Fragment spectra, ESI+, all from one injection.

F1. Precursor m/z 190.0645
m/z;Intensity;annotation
101.017;1.00;C3H5N2S+
147.022;0.25;C4H7N2O2S+
172.039;0.09;
172.054;0.19;C6H10N3OS+
190.065;0.46;C6H12N3O2S+ (precursor)
Result: Ion formula probably C6H12N3O2S+. Observed at 56 s.
Structure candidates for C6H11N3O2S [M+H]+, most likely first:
NC1=NC(C(=O)NCCO)CS1 (in silico), p=0.10
not listed, p=0.90

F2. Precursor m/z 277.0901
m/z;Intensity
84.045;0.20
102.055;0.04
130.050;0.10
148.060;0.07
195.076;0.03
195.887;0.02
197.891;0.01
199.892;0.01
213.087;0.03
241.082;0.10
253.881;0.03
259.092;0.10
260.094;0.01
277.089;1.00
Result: Ion formula C9H18NaO8+; adduct and structure open. This ion alone may not settle the call. Observed at 57 s.

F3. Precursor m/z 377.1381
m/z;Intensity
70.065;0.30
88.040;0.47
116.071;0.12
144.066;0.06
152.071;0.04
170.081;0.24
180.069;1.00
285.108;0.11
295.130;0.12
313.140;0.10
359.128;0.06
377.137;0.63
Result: Candidate ion formulas, none certain: C15H25N2O7S+ (98% of fragment height). The first would be C15H24N2O7S as [M+H]+. Under C15H25N2O7S+: assigned ions: 359.128 C15H23N2O6S+, 313.140 C14H21N2O6+, 295.130 C14H19N2O5+, 285.108 C12H17N2O6+, 180.069 C6H14NO3S+, 170.081 C8H12NO3+, 152.071 C8H10NO2+, 144.066 C6H10NO3+, 116.071 C5H10NO2+, 88.040 C3H6NO2+, 70.065 C4H8N+. Observed at 61 s.

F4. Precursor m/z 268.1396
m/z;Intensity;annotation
59.049;0.12;C3H7O+
71.049;0.11;C4H7O+
77.060;0.06;C3H9O2+
83.049;0.05;C5H7O+
85.029;1.00;C4H5O2+
85.065;0.12;C5H9O+
87.044;0.16;C4H7O2+
99.044;0.18;C5H7O2+
101.060;0.09;C5H9O2+
111.044;0.10;C6H7O2+
129.055;0.09;C6H9O3+
136.062;0.05;
143.070;0.11;C7H11O3+
161.081;0.55;C7H13O4+
Result: Likely formula C10H18O7 ([M+NH4]+, ion C10H22NO7+). Observed at 137 s.

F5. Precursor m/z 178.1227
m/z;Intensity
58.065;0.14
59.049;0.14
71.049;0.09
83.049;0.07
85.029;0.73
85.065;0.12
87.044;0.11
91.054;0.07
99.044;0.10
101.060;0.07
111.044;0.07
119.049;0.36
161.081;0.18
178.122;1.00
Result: Likely formula C11H15NO ([M+H]+, ion C11H16NO+). Observed at 142 s.

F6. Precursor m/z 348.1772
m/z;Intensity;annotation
74.060;0.56;C3H8NO+
84.045;0.14;C4H6NO+
86.097;0.45;C5H12N+
88.040;0.12;C3H6NO2+
129.066;0.29;C5H9N2O2+
132.102;0.38;C6H14NO2+
136.062;0.41;C4H10NO4+
144.066;0.35;C6H10NO3+
145.097;0.09;C6H13N2O2+
171.076;0.40;C7H11N2O3+
189.087;0.84;C7H13N2O4+
201.123;0.13;C9H17N2O3+
217.082;1.00;C8H13N2O5+
247.129;0.31;C10H19N2O5+
Result: Tentatively Thr-Asp-Ile, CCC(C)C(NC(=O)C(CC(=O)O)NC(=O)C(N)C(C)O)C(=O)O or a related isomer (C14H25N3O7, [M+H]+). Class: Polypeptides. Observed at 151 s.
Structure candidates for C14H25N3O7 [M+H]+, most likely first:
Thr-Asp-Ile, CCC(C)C(NC(=O)C(CC(=O)O)NC(=O)C(N)C(C)O)C(=O)O, p=0.29
Thr-Asp-Leu, CC(C)CC(NC(=O)C(CC(=O)O)NC(=O)C(N)C(C)O)C(=O)O, p=0.10
not listed, p=0.61

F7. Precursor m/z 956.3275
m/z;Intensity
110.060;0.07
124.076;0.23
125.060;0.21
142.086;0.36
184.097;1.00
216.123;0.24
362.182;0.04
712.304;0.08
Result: By mass alone: 142.086 C7H12NO2+, 125.060 C7H9O2+, 124.076 C7H10NO+, 110.060 C6H8NO+. Observed at 155 s.

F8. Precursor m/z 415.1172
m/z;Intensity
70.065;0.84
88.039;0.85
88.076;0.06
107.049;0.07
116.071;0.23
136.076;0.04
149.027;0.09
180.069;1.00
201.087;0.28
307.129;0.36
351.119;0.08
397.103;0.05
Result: Candidate ion formulas, none certain: C17H23N2O8S+ (95% of fragment height). The first would be C17H22N2O8S as [M+H]+. Under C17H23N2O8S+: assigned ions: 351.119 C16H19N2O7+, 307.129 C15H19N2O5+, 201.087 C8H13N2O4+, 180.069 C6H14NO3S+, 149.027 C5H9O3S+, 136.076 C8H10NO+, 116.071 C5H10NO2+, 107.049 C7H7O+, 88.076 C4H10NO+, 88.039 C3H6NO2+, 70.065 C4H8N+. Observed at 156 s.

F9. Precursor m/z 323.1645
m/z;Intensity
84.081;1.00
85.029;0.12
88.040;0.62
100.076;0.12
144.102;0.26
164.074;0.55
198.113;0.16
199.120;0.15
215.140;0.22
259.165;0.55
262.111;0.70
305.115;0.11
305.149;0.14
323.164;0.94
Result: By mass alone: 144.102 C7H14NO2+, 100.076 C5H10NO+, 88.040 C3H6NO2+, 85.029 C4H5O2+, 84.081 C5H10N+. Often a marker: 84.081 (lysine or pipecolate immonium); isomers are possible. Candidate ion formulas, none certain: C13H27N2O5S+ (92% of fragment height). Observed at 167 s.

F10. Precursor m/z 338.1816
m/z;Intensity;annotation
71.049;0.07;C4H7O+
73.028;0.07;C3H5O2+
75.044;0.41;C3H7O2+
83.049;0.08;C5H7O+
85.029;0.25;C4H5O2+
97.065;0.09;C6H9O+
99.044;0.10;C5H7O2+
111.080;0.08;C7H11O+
115.075;0.08;C6H11O2+
150.077;1.00;C6H8N5+
155.118;0.30;C8H15N2O+
157.086;0.10;C8H13O3+
164.092;0.07;C6H14NO4+
320.186;0.07;
Result: Ion formula probably C15H24N5O4+. Observed at 181 s.
Structure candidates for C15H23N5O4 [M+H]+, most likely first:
CCCCOC1C(O)C(CO)OC1n1cnc2c(NC)ncnc21, p=0.20
CCOC1C(CO)OC(n2cnc3c(NC)ncnc32)C1OCC, p=0.12
not listed, p=0.68

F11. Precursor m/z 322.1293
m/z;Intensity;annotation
97.064;0.04;
101.059;0.11;
115.074;0.08;
216.102;0.06;C13H14NO2+
230.118;0.07;C14H16NO2+
231.088;0.06;
244.097;0.16;C14H14NO3+
258.112;0.14;C15H16NO3+
260.127;0.06;C15H18NO3+
262.108;0.16;C14H16NO4+
276.123;0.14;C15H18NO4+
286.107;0.09;C16H16NO4+
304.118;1.00;C16H18NO5+
322.129;0.88;C16H20NO6+ (precursor)
Result: Likely formula C16H19NO6 ([M+H]+, ion C16H20NO6+). Observed at 181 s.

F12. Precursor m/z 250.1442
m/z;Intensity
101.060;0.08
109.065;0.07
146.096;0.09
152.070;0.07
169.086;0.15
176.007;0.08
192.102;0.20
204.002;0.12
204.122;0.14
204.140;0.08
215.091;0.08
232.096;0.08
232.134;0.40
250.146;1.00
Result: Precursor loses H2O to 232.134, CH2O2 to 204.140. Candidate ion formulas, none certain: C14H20NO3+ (58% of fragment height). The first would be C14H19NO3 as [M+H]+. Under C14H20NO3+: fragment formulas: 232.134 C14H18NO2+, 192.102 C11H14NO2+, 169.086 C9H13O3+, 152.070 C8H10NO2+, 146.096 C10H12N+, 109.065 C7H9O+, 101.060 C5H9O2+. Observed at 182 s.

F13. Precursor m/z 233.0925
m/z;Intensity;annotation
85.029;0.06;C4H5O2+
109.065;0.05;C7H9O+
127.076;0.04;
140.042;0.03;
140.079;0.07;
155.070;0.04;C8H11O3+
173.096;0.03;
174.100;0.07;
189.122;0.11;
198.084;0.11;
215.082;0.45;C12H11N2O2+
216.095;0.04;
218.008;0.03;
233.092;1.00;C12H13N2O3+ (precursor)
Result: Tentatively nalidixic acid, CCn1cc(C(=O)O)c(=O)c2ccc(C)nc21 or a related isomer (C12H12N2O3, [M+H]+). Observed at 184 s.
Structure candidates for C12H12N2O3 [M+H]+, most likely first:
nalidixic acid, CCn1cc(C(=O)O)c(=O)c2ccc(C)nc21, p=0.25
not listed, p=0.75

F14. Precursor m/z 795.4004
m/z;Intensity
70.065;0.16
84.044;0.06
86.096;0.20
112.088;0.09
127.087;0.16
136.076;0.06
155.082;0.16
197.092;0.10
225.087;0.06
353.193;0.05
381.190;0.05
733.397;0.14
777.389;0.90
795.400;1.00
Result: Precursor loses H2O to 777.389. By mass alone: 155.082 C7H11N2O2+, 136.076 C8H10NO+, 127.087 C6H11N2O+, 86.096 C5H12N+, 84.044 C4H6NO+, 70.065 C4H8N+. Often a marker: 86.096 (leucine or isoleucine immonium), 70.065 (proline immonium); isomers are possible. Observed at 193 s.

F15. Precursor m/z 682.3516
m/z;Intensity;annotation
74.060;0.10;C3H8NO+
87.044;0.32;C4H7O2+
88.039;0.34;C3H6NO2+
89.060;0.46;C4H9O2+
102.055;0.07;C4H8NO2+
120.066;1.00;C4H10NO3+
133.086;0.25;C6H13O3+
175.097;0.05;C8H15O4+
177.113;0.08;
186.113;0.10;C9H16NO3+
214.107;0.39;C10H16NO4+
217.082;0.12;C8H13N2O5+
315.155;0.47;C14H23N2O6+
333.166;0.11;
Result: Likely formula C14H24N2O7 ([2M+NH4]+, ion C28H52N5O14+). Class: Carboxylic acids and derivatives. This ion alone may not settle the call. Observed at 221 s.

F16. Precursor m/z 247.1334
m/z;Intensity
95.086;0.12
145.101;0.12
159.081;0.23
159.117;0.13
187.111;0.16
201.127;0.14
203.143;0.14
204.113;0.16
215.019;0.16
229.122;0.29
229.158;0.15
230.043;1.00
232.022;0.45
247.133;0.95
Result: Ion formula C15H19O3+; adduct and structure open. Observed at 299 s.

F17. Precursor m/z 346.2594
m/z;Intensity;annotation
67.054;0.42;C5H7+
81.070;0.28;C6H9+
85.065;0.24;C5H9O+
93.070;0.26;C7H9+
95.086;0.23;C7H11+
101.060;0.34;C5H9O2+
111.044;0.27;C6H7O2+
113.060;1.00;C6H9O2+
129.055;0.22;C6H9O3+
131.070;0.85;C6H11O3+
149.133;0.23;C11H17+
153.091;0.29;C9H13O2+
275.201;0.46;C18H27O2+
293.211;0.28;C18H29O3+
Result: Tentatively the lipid FA 18:2;O3 (C18H32O5, [M+NH4]+). Observed at 323 s.

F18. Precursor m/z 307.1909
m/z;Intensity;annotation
55.054;0.24;C4H7+
69.070;0.24;C5H9+
81.070;0.41;C6H9+
83.086;0.44;C6H11+
93.070;0.24;C7H9+
95.086;0.39;C7H11+
107.086;0.29;C8H11+
109.065;0.37;C7H9O+
109.101;0.37;C8H13+
121.101;0.32;C9H13+
123.117;0.28;C9H15+
151.075;0.43;C9H11O2+
289.180;0.51;C18H25O3+
307.189;1.00;C18H27O4+ (precursor)
Result: Ion formula C18H27O4+; adduct and structure open. This scan alone may not settle the call. Observed at 348 s.

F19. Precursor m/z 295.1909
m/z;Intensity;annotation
57.070;0.62;C4H9+
69.070;0.43;C5H9+
81.070;0.51;C6H9+
83.086;0.51;C6H11+
95.086;0.70;C7H11+
109.101;1.00;C8H13+
121.101;0.46;C9H13+
123.117;0.42;C9H15+
125.096;0.57;C8H13O+
139.112;0.42;C9H15O+
193.122;0.63;C12H17O2+
221.117;0.50;C13H17O3+
267.195;0.65;C16H27O3+
277.216;0.71;
Result: Ion formula C17H27O4+; adduct and structure open. This scan alone may not settle the call. Observed at 416 s.

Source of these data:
Species named by the depositors: Cyanobacteria
Acquired on: Q Exactive
Preparation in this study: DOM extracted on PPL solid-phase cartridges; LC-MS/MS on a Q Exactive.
Study design: Non-targeted LC-MS/MS of dissolved organic matter (DOM) extracted with PPL solid phase from cyanobacteria samples.
Material: dissolved organic matter PPL extract
Extract: PPL solid phase extraction
Study: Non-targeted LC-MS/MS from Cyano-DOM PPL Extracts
